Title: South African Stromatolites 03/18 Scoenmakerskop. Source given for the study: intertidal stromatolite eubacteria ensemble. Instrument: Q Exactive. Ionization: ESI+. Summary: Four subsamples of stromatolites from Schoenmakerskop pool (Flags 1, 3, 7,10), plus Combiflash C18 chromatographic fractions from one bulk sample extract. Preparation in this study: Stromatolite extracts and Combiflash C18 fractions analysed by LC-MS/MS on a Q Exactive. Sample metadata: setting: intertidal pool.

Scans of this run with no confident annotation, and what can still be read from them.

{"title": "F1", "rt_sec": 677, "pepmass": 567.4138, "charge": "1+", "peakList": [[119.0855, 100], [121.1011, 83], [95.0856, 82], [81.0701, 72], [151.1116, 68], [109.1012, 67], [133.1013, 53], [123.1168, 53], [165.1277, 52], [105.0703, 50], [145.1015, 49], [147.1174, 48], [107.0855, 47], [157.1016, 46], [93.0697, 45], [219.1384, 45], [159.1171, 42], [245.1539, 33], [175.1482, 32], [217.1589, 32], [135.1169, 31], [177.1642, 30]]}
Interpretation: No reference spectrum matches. Formula candidates: C28H60N2O7P+ (100% of fragment height). Small ions: 165.1277 C11H17O+, 159.1171 C12H15+, 157.1016 C12H13+, 147.1174 C11H15+, 145.1015 C11H13+, 135.1169 C10H15+, 133.1013 C10H13+, 123.1168 C9H15+, 119.0855 C9H11+, 109.1012 C8H13+, 107.0855 C8H11+, 105.0703 C8H9+, 95.0856 C7H11+, 93.0697 C7H9+, 81.0701 C6H9+.

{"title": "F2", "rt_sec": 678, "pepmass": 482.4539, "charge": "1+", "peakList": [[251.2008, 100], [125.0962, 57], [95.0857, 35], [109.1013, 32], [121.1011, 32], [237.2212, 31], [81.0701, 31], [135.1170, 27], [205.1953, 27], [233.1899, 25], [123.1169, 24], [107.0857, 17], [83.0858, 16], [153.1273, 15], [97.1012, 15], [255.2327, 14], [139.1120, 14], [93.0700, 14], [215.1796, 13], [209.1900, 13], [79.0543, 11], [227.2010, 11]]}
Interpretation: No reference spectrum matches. Formula: undetermined. Small ions: 139.1120 C9H15O+, 135.1170 C10H15+, 125.0962 C8H13O+, 123.1169 C9H15+, 109.1013 C8H13+, 107.0857 C8H11+, 97.1012 C7H13+, 95.0857 C7H11+, 93.0700 C7H9+, 83.0858 C6H11+, 81.0701 C6H9+, 79.0543 C6H7+.

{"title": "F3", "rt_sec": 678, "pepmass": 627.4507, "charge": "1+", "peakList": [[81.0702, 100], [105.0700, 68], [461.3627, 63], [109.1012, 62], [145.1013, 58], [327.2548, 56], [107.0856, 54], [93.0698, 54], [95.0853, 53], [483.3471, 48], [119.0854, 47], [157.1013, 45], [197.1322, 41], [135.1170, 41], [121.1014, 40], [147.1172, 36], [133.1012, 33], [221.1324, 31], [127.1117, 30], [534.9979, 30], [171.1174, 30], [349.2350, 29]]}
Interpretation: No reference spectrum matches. Formula: undetermined. Small ions: 171.1174 C13H15+, 157.1013 C12H13+, 147.1172 C11H15+, 145.1013 C11H13+, 135.1170 C10H15+, 133.1012 C10H13+, 119.0854 C9H11+, 109.1012 C8H13+, 107.0856 C8H11+, 105.0700 C8H9+, 95.0853 C7H11+, 93.0698 C7H9+, 81.0702 C6H9+.
